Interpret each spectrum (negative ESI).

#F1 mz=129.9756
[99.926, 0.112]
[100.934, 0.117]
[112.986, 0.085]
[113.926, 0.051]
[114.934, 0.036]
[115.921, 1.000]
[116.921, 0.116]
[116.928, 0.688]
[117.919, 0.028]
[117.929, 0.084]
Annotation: Reads as inorganic or metal-containing ion. Estimated probability 0.80.

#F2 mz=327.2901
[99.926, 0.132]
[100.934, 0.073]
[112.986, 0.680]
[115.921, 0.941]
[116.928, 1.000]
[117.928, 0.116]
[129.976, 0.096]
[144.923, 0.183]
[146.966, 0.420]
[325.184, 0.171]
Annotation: Tentative composition C20H39O3-. A better scan would help confirm this. Some main peaks are unassigned, so the spectrum may be mixed.

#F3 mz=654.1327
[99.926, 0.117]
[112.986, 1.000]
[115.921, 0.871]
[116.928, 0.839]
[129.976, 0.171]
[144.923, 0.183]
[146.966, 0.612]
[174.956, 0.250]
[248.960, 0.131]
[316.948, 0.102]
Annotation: Reads as inorganic or metal-containing ion. Estimated probability 0.65.

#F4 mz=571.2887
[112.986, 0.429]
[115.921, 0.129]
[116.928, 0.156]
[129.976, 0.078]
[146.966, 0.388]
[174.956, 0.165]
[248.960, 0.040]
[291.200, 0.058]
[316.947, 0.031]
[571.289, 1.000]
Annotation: Ion formula C25H48O12P-; adduct and structure open. A better scan would help confirm this. Some main peaks are unassigned, so the spectrum may be mixed.

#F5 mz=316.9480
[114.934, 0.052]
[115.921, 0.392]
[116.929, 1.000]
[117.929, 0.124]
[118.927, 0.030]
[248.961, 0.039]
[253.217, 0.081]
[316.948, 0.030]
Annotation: Reads as inorganic or metal-containing ion. Estimated probability 0.80.

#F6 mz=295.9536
[78.919, 0.403] <Br->
[227.967, 1.000] <C8H7BrNO2->
[295.954, 0.067] <C9H8BrNNaO4- precursor>
Annotation: Likely formula C8H8BrNO2 ([M-H+HCOONa]-, ion C9H8BrNNaO4-). Another ion of the same compound would help confirm this. Estimated probability 0.83.

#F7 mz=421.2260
[80.965, 0.651] <HO3S->
[99.926, 0.025]
[115.921, 0.022]
[116.928, 0.047]
[353.142, 0.290]
[421.227, 1.000] <C20H37O7S- precursor>
Annotation: Tentative composition C20H37O7S-. Estimated probability 0.58.
Chance of each structure for C20H38O7S [M-H]-: Docusate, CCCCC(CC)COC(=O)CC(C(=O)OCC(CC)CCCC)S(=O)(=O)O: 0.44; none of these: 0.56

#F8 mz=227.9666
[78.919, 1.000] <Br->
[183.977, 0.055] <C7H7BrN->
[227.967, 0.366] <C8H7BrNO2- precursor>
Annotation: Likely formula C8H8BrNO2 ([M-H]-, ion C8H7BrNO2-). Estimated probability 0.99.

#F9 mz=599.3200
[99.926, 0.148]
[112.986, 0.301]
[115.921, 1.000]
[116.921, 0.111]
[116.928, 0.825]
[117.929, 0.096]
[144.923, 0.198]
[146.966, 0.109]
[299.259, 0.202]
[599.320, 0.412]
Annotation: Ion formula C27H52O12P-; adduct and structure open. A better scan would help confirm this. Some main peaks are unassigned, so the spectrum may be mixed.

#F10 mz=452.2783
[196.038, 0.071] <C5H11NO5P->
[255.233, 0.835] <C16H31O2->
[452.278, 1.000] <C21H43NO7P- precursor>
Annotation: Tentatively the lipid LPE 16:0 (C21H44NO7P, [M-H]-). Estimated probability 0.57.

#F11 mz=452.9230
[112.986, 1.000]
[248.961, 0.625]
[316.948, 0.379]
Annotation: Reads as inorganic or metal-containing ion. Estimated probability 0.80.

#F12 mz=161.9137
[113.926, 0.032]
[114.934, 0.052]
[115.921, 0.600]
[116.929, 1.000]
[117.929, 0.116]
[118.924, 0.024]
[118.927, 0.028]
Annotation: Reads as inorganic or metal-containing ion. Estimated probability 0.80.

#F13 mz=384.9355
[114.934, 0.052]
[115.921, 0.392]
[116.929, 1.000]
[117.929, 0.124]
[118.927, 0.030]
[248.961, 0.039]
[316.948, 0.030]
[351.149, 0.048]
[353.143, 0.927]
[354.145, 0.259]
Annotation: Reads as inorganic or metal-containing ion. Estimated probability 0.80.

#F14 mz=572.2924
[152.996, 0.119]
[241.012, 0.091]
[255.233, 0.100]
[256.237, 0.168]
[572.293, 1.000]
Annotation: Ion formula C25H48O12P-; adduct and structure open. The selected precursor is its M+1 isotope peak. Estimated probability 0.98.

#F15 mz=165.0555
[119.050, 0.801] <C8H7O->
[121.066, 1.000] <C8H9O->
[136.932, 0.677]
[147.045, 0.740] <C9H7O2->
[165.056, 0.648] <C9H9O3- precursor>
Annotation: Ion formula C9H9O3-; adduct and structure open. A better scan would help confirm this. Estimated probability 0.98.

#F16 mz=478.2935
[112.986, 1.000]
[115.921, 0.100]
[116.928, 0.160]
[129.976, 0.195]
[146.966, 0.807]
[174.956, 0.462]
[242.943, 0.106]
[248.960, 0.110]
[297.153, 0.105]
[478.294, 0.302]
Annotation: Ion formula C23H45NO7P-; adduct and structure open. A better scan would help confirm this. Some main peaks are unassigned, so the spectrum may be mixed.

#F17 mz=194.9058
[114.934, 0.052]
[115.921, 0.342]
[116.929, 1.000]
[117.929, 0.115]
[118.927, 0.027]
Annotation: Reads as inorganic or metal-containing ion. Estimated probability 0.80.

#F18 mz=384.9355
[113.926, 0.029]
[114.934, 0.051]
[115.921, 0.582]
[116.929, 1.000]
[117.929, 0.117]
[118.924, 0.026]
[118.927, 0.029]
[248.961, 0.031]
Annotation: Reads as inorganic or metal-containing ion. Estimated probability 0.80.

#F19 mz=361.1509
[81.034, 0.059] <C5H5O->
[83.050, 0.623] <C5H7O->
[127.040, 0.063] <C6H7O3->
[145.051, 0.152] <C6H9O4->
[233.103, 0.264] <C10H17O6->
[361.151, 1.000] <C16H25O9- precursor>
Annotation: [M-H]- of C16H26O9; best candidate, uncertain: O=C(O)CCCCC(=O)OCCOCCOC(=O)CCCCC(=O)O. Likely class: Carboxylic acids and derivatives. Estimated probability 0.68.
Chance of each structure for C16H26O9 [M-H]-: O=C(O)CCCCC(=O)OCCOCCOC(=O)CCCCC(=O)O: 0.68; none of these: 0.32

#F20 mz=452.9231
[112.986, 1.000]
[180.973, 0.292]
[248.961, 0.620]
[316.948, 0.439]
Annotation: Reads as inorganic or metal-containing ion. Estimated probability 0.80.

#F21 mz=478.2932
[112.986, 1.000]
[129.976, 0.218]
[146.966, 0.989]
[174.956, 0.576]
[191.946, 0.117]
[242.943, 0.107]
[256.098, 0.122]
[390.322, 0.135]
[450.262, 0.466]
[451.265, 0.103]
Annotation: Ion formula C23H45NO7P-; adduct and structure open. A better scan would help confirm this. Some main peaks are unassigned, so the spectrum may be mixed.

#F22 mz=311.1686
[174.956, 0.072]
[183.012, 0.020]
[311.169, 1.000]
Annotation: Ion formula C17H27O3S-; adduct and structure open. A better scan would help confirm this.

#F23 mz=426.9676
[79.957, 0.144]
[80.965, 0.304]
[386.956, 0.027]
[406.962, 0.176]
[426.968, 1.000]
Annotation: Reads as inorganic or metal-containing ion. Estimated probability 0.80.

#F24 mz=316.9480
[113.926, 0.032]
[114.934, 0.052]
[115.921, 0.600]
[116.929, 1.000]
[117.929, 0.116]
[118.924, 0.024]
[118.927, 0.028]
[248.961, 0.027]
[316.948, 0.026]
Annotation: Reads as inorganic or metal-containing ion. Estimated probability 0.80.

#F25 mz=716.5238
[255.233, 0.351] <C16H31O2->
[281.249, 1.000] <C18H33O2->
[716.525, 0.835] <C39H75NO8P- precursor>
Annotation: Likely formula C39H76NO8P ([M-H]-, ion C39H75NO8P-). Estimated probability 0.99.

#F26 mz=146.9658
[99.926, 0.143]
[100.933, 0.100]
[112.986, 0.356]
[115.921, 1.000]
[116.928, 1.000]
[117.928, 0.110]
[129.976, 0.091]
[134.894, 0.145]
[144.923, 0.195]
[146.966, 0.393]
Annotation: Reads as inorganic or metal-containing ion. Estimated probability 0.80.

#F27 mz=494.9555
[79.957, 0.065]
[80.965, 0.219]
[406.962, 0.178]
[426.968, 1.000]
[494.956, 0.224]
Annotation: Reads as inorganic or metal-containing ion. Estimated probability 0.80.

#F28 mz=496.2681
[78.959, 0.182] <O3P->
[152.996, 0.920] <C3H6O5P->
[409.236, 0.641] <C19H38O7P->
[496.268, 1.000] <C22H43NO9P- precursor>
Annotation: Likely the lipid LPS 16:0 (C22H44NO9P, [M-H]-). Estimated probability 0.87.

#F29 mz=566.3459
[281.248, 1.000] <C18H33O2->
[506.325, 0.754] <C25H49NO7P->
[566.346, 0.337] <C27H53NO9P- precursor>
Annotation: Likely formula C26H52NO7P ([M+HCOO]-, ion C27H53NO9P-). Estimated probability 0.99.

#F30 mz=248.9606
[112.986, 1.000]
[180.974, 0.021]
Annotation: Reads as inorganic or metal-containing ion. A better scan would help confirm this. Estimated probability 0.78.

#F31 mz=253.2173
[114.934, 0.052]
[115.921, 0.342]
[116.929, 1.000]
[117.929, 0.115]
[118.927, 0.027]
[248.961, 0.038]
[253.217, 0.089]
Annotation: Tentative composition C16H29O2-. Some main peaks are unassigned, so the spectrum may be mixed.

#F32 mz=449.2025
[83.050, 0.943] <C5H7O->
[233.103, 0.573] <C10H17O6->
[449.203, 1.000] <C20H33O11- precursor>
Annotation: Likely formula C20H34O11 ([M-H]-, ion C20H33O11-). Likely class: Carboxylic acids and derivatives. Estimated probability 0.90.
Chance of each structure for C20H34O11 [M-H]-: O=C(O)CCCCC(=O)OCCOCCOC(=O)CCCCC(=O)OCCOCCO (in silico): 0.16; O=C(O)CCCCC(=O)OCCOCCOCCOCCOC(=O)CCCCC(=O)O: 0.03; none of these: 0.81

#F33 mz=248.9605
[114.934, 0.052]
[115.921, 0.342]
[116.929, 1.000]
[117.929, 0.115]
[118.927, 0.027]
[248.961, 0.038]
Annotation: Reads as inorganic or metal-containing ion. Estimated probability 0.80.

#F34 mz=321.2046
[78.959, 0.040]
[253.218, 1.000] <C16H29O2->
[277.254, 0.048]
[321.205, 0.835] <C17H30NaO4- precursor>
Annotation: Likely formula C17H32O4 ([M+Na-2H]-, ion C17H30NaO4-). Another ion of the same compound would help confirm this. Estimated probability 0.89.
